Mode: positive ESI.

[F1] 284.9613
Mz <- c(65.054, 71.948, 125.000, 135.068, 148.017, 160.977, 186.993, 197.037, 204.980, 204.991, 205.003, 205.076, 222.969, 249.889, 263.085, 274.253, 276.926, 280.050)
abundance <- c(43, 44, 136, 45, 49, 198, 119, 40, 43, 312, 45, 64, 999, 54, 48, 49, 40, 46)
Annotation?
Ion formula C6H13Cl3O4P+; adduct and structure open. This scan alone may not settle the call. RT = 14.7 min

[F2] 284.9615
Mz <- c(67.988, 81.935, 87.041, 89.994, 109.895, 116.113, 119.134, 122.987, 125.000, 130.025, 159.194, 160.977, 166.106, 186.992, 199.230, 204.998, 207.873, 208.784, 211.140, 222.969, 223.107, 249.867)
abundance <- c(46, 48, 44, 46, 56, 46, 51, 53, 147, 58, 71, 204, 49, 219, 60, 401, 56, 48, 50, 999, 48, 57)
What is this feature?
Ion formula C6H13Cl3O4P+; adduct and structure open. This scan alone may not settle the call. RT = 18.6 min

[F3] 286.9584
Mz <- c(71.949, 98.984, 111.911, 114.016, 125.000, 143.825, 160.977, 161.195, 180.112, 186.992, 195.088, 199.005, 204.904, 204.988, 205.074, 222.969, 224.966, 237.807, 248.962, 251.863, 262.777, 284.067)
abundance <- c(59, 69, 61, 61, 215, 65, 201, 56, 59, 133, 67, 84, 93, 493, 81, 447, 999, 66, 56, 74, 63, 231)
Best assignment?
Best ion formula, uncertain: C6H13Cl3O4P+. What was isolated is the M+2 isotope of that ion. RT = 11.2 min

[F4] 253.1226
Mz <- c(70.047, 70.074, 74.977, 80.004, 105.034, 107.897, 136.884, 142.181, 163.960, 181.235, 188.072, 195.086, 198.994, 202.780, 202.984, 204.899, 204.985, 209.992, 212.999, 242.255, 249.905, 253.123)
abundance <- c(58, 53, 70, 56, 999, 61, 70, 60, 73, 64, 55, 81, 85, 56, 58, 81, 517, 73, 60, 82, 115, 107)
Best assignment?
Best ion formula, uncertain: C17H17O2+. This scan alone may not settle the call. RT = 10.7 min.
Peak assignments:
- 105.034: C7H5O+
- 253.123: C17H17O2+ (precursor)

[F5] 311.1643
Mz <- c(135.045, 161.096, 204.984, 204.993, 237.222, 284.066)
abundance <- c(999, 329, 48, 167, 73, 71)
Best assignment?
[M+H]+ of C20H22O3, probably Avobenzone, COc1ccc(C(=O)CC(=O)c2ccc(C(C)(C)C)cc2)cc1. Class: Linear 1,3-diarylpropanoids. This scan alone may not settle the call. RT = 14.2 min.
Chance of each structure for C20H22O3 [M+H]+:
- Avobenzone, COc1ccc(C(=O)CC(=O)c2ccc(C(C)(C)C)cc2)cc1 (84%)
- none of these (16%)
Peak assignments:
- 135.045: C8H7O2+ methylenedioxybenzyl or methoxybenzoyl
- 161.096: C11H13O+ (*C(=O)c1ccc(C(C)(C)C)cc1)

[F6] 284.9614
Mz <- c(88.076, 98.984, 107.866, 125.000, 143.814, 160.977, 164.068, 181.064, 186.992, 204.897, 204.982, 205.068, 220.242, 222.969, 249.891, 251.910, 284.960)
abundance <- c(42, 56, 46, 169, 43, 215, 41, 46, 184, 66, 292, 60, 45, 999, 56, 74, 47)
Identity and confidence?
[M+H]+ of C6H12Cl3O4P, probably Tris(2-chloroethyl) phosphate, O=P(OCCCl)(OCCCl)OCCCl. This scan alone may not settle the call. RT = 10.9 min.
Chance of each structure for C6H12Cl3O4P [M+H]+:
- Tris(2-chloroethyl) phosphate, O=P(OCCCl)(OCCCl)OCCCl (84%)
- none of these (16%)

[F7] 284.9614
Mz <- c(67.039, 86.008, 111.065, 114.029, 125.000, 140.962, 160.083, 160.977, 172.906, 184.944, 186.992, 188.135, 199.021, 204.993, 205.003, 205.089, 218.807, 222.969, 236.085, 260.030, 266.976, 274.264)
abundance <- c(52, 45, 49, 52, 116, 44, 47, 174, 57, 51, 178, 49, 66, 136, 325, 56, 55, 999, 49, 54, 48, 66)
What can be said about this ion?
[M+H]+ of C6H12Cl3O4P, probably Tris(2-chloroethyl) phosphate, O=P(OCCCl)(OCCCl)OCCCl. Class: Organic phosphoric acids and derivatives. This scan alone may not settle the call. RT = 19.2 min.
Chance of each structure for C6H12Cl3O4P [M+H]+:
- Tris(2-chloroethyl) phosphate, O=P(OCCCl)(OCCCl)OCCCl (85%)
- none of these (15%)

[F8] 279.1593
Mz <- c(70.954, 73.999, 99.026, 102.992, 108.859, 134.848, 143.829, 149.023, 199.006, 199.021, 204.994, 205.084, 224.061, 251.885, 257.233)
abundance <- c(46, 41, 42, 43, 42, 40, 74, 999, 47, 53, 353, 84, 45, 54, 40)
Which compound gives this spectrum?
Tentatively Dibutyl phthalate, CCCCOC(=O)c1ccccc1C(=O)OCCCC or a related isomer (C16H22O4, [M+H]+). Class: Benzene and substituted derivatives. RT = 15.9 min.
Chance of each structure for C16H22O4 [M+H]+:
- Dibutyl phthalate, CCCCOC(=O)c1ccccc1C(=O)OCCCC (43%)
- Butyl isobutyl phthalate, CCCCOC(=O)c1ccccc1C(=O)OCC(C)C (6%)
- Diisobutyl phthalate, CC(C)COC(=O)c1ccccc1C(=O)OCC(C)C (4%)
- none of these (47%)
Peak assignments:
- 149.023: C8H5O3+

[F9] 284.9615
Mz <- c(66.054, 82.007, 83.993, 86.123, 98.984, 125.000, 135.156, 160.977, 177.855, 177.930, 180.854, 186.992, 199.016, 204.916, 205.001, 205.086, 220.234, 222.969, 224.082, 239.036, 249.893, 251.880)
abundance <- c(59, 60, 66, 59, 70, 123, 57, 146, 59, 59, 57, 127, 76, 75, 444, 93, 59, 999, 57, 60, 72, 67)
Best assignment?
[M+H]+ of C6H12Cl3O4P, probably Tris(2-chloroethyl) phosphate, O=P(OCCCl)(OCCCl)OCCCl. Class: Organic phosphoric acids and derivatives. This scan alone may not settle the call. RT = 21.4 min.
Chance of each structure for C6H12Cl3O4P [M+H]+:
- Tris(2-chloroethyl) phosphate, O=P(OCCCl)(OCCCl)OCCCl (87%)
- none of these (13%)

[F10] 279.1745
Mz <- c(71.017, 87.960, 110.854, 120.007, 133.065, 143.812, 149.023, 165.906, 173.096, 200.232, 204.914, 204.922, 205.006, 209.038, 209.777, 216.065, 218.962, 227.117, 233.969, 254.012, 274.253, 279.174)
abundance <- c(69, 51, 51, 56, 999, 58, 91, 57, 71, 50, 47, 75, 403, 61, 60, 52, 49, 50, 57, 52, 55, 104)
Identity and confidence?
Ion formula C20H23O+; adduct and structure open. This scan alone may not settle the call. RT = 21.9 min.
Peak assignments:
- 133.065: C9H9O+
- 173.096: C12H13O+
- 279.174: C20H23O+ (precursor)

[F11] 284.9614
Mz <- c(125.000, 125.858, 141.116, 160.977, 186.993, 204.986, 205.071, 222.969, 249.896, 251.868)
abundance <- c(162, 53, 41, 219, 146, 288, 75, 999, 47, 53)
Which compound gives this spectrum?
Ion formula C6H13Cl3O4P+; adduct and structure open. This scan alone may not settle the call. RT = 10.3 min

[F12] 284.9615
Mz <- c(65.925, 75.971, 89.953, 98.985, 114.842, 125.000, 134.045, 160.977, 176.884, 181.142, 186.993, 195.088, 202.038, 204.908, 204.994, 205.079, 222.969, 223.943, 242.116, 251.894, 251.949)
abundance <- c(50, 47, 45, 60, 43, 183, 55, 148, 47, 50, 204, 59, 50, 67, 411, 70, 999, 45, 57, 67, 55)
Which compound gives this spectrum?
Ion formula C6H13Cl3O4P+; adduct and structure open. RT = 17.4 min

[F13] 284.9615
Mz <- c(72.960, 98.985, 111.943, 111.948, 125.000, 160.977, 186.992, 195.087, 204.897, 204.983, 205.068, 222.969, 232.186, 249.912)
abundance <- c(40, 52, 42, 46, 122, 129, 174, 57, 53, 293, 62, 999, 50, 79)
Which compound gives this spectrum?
[M+H]+ of C6H12Cl3O4P, probably Tris(2-chloroethyl) phosphate, O=P(OCCCl)(OCCCl)OCCCl. This scan alone may not settle the call. RT = 9.8 min.
Chance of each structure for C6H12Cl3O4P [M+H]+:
- Tris(2-chloroethyl) phosphate, O=P(OCCCl)(OCCCl)OCCCl (84%)
- none of these (16%)

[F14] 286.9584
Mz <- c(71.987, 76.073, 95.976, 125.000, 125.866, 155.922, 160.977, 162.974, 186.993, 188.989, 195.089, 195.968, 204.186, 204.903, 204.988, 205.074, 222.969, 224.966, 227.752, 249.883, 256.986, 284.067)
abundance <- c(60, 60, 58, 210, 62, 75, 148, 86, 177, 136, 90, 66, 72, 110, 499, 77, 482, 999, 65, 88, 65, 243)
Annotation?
Best ion formula, uncertain: C6H13Cl3O4P+. What was isolated is the M+2 isotope of that ion. RT = 10.3 min

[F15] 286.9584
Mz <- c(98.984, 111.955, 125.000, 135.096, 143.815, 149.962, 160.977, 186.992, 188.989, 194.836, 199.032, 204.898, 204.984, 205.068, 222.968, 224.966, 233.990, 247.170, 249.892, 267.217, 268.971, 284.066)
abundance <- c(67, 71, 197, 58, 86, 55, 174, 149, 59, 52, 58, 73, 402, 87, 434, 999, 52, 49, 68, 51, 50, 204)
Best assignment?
Likely inorganic or metal-containing ion. RT = 10.8 min

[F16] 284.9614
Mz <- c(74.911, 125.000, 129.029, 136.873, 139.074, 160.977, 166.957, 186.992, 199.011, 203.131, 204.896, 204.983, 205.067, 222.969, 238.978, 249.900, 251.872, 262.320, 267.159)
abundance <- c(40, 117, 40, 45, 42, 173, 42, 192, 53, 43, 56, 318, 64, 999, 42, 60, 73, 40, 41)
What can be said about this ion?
Ion formula C6H13Cl3O4P+; adduct and structure open. This scan alone may not settle the call. RT = 11.5 min

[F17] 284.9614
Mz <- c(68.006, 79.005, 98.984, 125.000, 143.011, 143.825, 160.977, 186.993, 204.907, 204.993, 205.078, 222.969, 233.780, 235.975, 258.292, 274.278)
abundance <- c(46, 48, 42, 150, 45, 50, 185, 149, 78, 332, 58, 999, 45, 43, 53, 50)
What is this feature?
Ion formula C6H13Cl3O4P+; adduct and structure open. This scan alone may not settle the call. RT = 12.6 min

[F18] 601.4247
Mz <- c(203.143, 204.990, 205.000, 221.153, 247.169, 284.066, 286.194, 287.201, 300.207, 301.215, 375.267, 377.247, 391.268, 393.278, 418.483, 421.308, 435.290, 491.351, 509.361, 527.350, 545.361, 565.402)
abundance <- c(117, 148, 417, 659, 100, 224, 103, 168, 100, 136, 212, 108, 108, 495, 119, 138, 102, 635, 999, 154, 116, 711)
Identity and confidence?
Best ion formula, uncertain: C40H57O4+. RT = 28.0 min.
Peak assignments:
- 203.143: C14H19O+
- 221.153: C14H21O2+
- 247.169: C16H23O2+
- 286.194: C19H26O2+•
- 287.201: C19H27O2+
- 377.247: C26H33O2+
- 393.278: C27H37O2+
- 435.290: C29H39O3+
- 491.351: C33H47O3+
- 509.361: C33H49O4+ (C7H8 lost)
- 545.361: C36H49O4+ (C4H8 lost)
- 565.402: C40H53O2+ (2 H2O lost)

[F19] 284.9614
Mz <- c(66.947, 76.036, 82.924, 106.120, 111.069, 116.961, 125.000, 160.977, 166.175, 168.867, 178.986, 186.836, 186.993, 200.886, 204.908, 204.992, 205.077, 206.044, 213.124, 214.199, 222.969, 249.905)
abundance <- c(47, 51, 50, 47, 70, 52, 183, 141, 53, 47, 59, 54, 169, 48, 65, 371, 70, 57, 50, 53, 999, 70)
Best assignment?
Ion formula C6H13Cl3O4P+; adduct and structure open. This scan alone may not settle the call. RT = 16.8 min

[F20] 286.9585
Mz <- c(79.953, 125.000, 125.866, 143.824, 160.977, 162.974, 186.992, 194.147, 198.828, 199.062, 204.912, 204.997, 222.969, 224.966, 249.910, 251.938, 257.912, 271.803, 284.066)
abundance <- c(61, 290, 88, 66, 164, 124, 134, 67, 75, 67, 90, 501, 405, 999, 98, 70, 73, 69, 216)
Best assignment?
Best ion formula, uncertain: C6H13Cl3O4P+. What was isolated is the M+2 isotope of that ion. RT = 17.0 min

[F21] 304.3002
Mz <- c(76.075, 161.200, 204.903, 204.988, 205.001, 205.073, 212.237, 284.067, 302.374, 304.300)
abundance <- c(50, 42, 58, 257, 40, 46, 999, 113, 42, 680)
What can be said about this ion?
Best ion formula, uncertain: C21H38N+. Class: Benzene and substituted derivatives. RT = 12.3 min.
Peak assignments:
- 212.237: C14H30N+ (C7H8 lost)
- 304.300: C21H38N+ (precursor)

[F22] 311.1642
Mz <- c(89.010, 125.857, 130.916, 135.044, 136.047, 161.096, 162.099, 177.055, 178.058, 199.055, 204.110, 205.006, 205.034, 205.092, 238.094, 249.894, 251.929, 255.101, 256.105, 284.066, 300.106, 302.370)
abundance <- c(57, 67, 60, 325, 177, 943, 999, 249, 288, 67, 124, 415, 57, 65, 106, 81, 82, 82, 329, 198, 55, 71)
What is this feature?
Ion formula C20H23O3+; adduct and structure open. Much of the strong signal is not assigned to this ion. RT = 22.0 min

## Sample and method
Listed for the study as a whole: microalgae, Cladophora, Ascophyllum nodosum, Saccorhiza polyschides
Instrument: LTQ Orbitrap
Sample metadata: material: microalgal culture extract; extract: ethyl acetate; strain: CCAP 849-6
Title: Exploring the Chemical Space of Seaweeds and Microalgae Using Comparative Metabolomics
